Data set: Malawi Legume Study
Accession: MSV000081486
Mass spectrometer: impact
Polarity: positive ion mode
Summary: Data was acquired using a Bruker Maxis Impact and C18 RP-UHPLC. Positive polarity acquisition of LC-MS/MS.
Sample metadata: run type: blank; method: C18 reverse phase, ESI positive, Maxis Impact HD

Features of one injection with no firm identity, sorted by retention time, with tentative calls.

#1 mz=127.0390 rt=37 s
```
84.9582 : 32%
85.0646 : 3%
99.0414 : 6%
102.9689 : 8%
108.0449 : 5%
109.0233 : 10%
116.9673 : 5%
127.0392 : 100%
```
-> Best ion formula, uncertain: C6H7O3+. This spectrum alone may not be enough to confirm it.

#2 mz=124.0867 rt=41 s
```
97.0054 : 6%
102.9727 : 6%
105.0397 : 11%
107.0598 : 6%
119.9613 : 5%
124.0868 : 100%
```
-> Likely formula C6H9N3 ([M+H]+, ion C6H10N3+).

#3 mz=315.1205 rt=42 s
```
77.0364 : 9%
111.0683 : 7%
119.0863 : 7% C9H11+
122.0171 : 6%
149.0592 : 100% C9H9O2+ (piece *CCOC(=O)c1ccccc1)
150.0387 : 7%
162.0396 : 11%
166.9462 : 6%
228.9488 : 10%
232.9291 : 9%
243.1848 : 6%
249.8712 : 7%
257.2693 : 6%
272.9659 : 6%
276.0083 : 9%
295.2254 : 7%
306.9730 : 6%
313.2212 : 7%
```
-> [M+H]+ of C18H18O5, probably Diethylene glycol dibenzoate, O=C(OCCOCCOC(=O)c1ccccc1)c1ccccc1. This scan alone may not settle the call.
Structure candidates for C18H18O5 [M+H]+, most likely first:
- Diethylene glycol dibenzoate, O=C(OCCOCCOC(=O)c1ccccc1)c1ccccc1: 0.83
- not listed: 0.17

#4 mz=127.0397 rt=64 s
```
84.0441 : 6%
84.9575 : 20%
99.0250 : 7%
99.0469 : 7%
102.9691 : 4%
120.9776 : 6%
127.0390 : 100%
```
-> Best ion formula, uncertain: C6H7O3+. This scan alone may not settle the call.

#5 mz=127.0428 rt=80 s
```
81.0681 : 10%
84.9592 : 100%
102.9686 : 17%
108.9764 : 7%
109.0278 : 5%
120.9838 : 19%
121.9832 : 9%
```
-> Likely inorganic or metal-containing ion.

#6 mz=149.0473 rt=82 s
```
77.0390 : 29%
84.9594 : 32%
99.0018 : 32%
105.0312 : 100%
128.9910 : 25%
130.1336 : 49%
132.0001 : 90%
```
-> Low-mass fragments fit 77.0390 C6H5+.

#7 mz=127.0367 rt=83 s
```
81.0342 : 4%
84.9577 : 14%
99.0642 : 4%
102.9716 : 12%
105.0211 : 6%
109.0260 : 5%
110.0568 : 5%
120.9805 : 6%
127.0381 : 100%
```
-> Mass differences fit H2O to 109.0260.

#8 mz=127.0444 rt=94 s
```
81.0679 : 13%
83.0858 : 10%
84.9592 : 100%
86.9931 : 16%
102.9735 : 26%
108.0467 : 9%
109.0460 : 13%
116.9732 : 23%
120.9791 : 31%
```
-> Likely inorganic or metal-containing ion.

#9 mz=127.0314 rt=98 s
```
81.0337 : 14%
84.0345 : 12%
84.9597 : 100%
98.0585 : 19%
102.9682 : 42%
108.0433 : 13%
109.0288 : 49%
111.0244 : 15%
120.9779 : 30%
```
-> Likely inorganic or metal-containing ion.

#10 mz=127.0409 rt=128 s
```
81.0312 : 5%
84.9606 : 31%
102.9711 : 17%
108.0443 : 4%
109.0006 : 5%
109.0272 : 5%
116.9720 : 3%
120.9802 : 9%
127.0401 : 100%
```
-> Likely inorganic or metal-containing ion.

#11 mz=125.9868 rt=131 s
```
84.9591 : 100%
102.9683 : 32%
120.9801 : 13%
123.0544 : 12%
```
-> Likely inorganic or metal-containing ion.

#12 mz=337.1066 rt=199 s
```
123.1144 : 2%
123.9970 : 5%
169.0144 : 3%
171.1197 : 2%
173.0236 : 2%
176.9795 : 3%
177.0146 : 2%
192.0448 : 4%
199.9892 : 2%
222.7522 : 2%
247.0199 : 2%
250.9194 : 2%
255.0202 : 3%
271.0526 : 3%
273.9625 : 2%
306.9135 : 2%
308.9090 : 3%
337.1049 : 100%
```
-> Best ion formula, uncertain: C18H18NaO5+. This ion alone may not settle the call.

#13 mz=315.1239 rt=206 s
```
105.0316 : 11%
149.0606 : 100% C9H9O2+ (piece *CCOC(=O)c1ccccc1)
150.0619 : 8%
155.1097 : 5%
177.9782 : 5%
192.9051 : 4%
204.9040 : 4%
206.0003 : 4%
232.9322 : 4%
239.0673 : 5%
247.0878 : 4%
273.0142 : 5%
275.9410 : 6%
289.1181 : 4%
292.9903 : 4%
295.2027 : 5%
299.9817 : 6%
313.2336 : 6%
```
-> [M+H]+ of C18H18O5, probably Diethylene glycol dibenzoate, O=C(OCCOCCOC(=O)c1ccccc1)c1ccccc1. This scan alone may not settle the call.
Structure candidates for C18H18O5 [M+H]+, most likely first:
- Diethylene glycol dibenzoate, O=C(OCCOCCOC(=O)c1ccccc1)c1ccccc1: 0.81
- not listed: 0.19

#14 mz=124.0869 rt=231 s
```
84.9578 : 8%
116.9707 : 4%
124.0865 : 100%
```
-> Best ion formula, uncertain: C6H10N3+. This scan alone may not settle the call.

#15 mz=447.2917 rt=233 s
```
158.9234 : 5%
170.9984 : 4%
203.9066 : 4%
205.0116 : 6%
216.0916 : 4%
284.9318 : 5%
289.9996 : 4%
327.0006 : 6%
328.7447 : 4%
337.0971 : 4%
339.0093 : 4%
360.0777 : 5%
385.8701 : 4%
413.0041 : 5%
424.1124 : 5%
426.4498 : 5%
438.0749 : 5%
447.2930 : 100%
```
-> Best ion formula, uncertain: C21H44NaO8+. This ion alone may not settle the call.

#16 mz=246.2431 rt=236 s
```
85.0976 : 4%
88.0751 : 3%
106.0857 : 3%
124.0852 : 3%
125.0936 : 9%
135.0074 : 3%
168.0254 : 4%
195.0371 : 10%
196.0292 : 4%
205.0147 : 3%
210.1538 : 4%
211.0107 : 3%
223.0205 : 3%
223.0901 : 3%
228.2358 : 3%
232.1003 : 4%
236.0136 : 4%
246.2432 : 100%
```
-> Best ion formula, uncertain: C14H32NO2+.

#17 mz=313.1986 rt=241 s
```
95.0862 : 7% C7H11+
105.0184 : 7% C3H5O4+
147.1220 : 7%
148.9066 : 8%
149.0594 : 100% C9H9O2+
154.9414 : 7%
156.9341 : 5%
167.1044 : 8%
168.9240 : 5%
188.0842 : 8%
193.0976 : 6%
225.0418 : 8%
228.1090 : 8%
251.0474 : 8%
263.0880 : 6%
284.1645 : 8%
311.1028 : 8%
313.2013 : 33% C17H29O5+ (precursor)
```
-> Best ion formula, uncertain: C17H29O5+. This scan alone may not settle the call.
Structure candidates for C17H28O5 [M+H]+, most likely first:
- Arteether, CCOC1OC2OC3(C)CCC4C(C)CCC(C1C)C24OO3: 0.18
- 7-O-methylkoninginin D, CCCCCCC(O)C1CC(OC)C2=C(O1)C(O)CCC2=O: 0.03
- not listed: 0.79

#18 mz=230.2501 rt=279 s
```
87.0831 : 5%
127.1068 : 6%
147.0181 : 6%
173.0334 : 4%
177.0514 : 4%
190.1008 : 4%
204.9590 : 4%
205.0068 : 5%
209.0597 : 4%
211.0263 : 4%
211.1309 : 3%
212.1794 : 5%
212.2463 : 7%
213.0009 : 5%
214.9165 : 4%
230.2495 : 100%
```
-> Best ion formula, uncertain: C14H32NO+. This scan alone may not settle the call.

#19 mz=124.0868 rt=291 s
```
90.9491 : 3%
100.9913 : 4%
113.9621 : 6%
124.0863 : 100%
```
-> Likely formula C6H9N3 ([M+H]+, ion C6H10N3+).

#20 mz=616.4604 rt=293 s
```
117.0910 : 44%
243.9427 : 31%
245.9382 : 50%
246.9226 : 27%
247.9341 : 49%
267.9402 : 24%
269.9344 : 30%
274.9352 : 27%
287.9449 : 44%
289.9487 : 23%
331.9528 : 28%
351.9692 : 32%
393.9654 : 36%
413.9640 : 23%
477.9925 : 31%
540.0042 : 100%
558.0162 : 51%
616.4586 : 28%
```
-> Best ion formula, uncertain: C30H66NO11+. This scan alone may not settle the call. Some main peaks are unassigned, so the spectrum may be mixed.

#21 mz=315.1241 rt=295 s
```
79.0516 : 8%
99.9883 : 7%
101.0574 : 7%
125.0978 : 10%
127.9590 : 7%
130.0612 : 9%
133.9583 : 7%
149.0600 : 100% C9H9O2+ (piece *CCOC(=O)c1ccccc1)
150.0396 : 7%
150.0626 : 24%
170.0943 : 8%
219.0549 : 8%
219.1373 : 7%
242.0199 : 9%
249.0063 : 11%
260.9998 : 9%
291.0132 : 10%
292.1378 : 7%
```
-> [M+H]+ of C18H18O5, probably Diethylene glycol dibenzoate, O=C(OCCOCCOC(=O)c1ccccc1)c1ccccc1. This scan alone may not settle the call.
Structure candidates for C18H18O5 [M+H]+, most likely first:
- Diethylene glycol dibenzoate, O=C(OCCOCCOC(=O)c1ccccc1)c1ccccc1: 0.75
- not listed: 0.25

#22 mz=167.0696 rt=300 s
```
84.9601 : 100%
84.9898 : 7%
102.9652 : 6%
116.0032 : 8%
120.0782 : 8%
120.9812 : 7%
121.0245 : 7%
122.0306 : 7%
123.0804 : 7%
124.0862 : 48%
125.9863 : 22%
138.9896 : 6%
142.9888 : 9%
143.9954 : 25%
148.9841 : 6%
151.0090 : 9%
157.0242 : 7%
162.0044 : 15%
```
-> Best ion formula, uncertain: C9H11O3+. Some main peaks are unassigned, so the spectrum may be mixed.

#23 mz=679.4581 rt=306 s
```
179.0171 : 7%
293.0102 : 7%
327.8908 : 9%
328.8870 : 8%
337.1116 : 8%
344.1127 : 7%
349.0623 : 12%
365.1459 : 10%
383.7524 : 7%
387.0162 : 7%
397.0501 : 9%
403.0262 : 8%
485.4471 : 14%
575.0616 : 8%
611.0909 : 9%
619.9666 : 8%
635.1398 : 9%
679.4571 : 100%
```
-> Best ion formula, uncertain: C33H68NaO12+. This ion alone may not settle the call.

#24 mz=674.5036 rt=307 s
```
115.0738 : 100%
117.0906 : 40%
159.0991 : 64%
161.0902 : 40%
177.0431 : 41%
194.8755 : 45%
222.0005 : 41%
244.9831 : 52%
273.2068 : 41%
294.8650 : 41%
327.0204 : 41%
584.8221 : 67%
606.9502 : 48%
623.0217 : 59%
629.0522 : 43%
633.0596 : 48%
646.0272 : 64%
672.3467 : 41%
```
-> Best ion formula, uncertain: C33H72NO12+. This scan alone may not settle the call. Some main peaks are unassigned, so the spectrum may be mixed.

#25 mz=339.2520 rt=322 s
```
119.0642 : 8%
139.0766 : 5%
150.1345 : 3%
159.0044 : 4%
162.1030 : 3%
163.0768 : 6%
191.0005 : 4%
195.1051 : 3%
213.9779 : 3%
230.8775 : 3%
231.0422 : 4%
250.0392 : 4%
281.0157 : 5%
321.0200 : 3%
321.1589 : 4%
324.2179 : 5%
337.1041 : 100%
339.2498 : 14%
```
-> Best ion formula, uncertain: C18H36NaO4+. This scan alone may not settle the call. Some main peaks are unassigned, so the spectrum may be mixed.
